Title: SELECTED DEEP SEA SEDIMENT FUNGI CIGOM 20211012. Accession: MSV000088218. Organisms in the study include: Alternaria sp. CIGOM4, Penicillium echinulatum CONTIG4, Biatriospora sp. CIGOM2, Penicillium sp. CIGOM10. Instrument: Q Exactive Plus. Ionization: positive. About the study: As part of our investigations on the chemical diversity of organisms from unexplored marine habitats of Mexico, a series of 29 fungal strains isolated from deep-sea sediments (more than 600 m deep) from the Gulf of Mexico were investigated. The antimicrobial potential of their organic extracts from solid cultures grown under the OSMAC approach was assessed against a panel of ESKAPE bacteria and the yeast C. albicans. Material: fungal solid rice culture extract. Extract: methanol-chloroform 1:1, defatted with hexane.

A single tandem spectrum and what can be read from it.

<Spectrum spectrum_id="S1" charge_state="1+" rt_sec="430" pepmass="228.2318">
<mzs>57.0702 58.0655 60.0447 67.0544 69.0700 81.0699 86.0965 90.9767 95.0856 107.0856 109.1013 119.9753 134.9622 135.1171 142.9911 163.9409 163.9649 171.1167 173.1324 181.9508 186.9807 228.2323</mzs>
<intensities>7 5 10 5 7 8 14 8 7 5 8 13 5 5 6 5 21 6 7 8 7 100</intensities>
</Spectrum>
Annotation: Best ion formula, uncertain: C14H30NO+. The call may need more than this one scan.
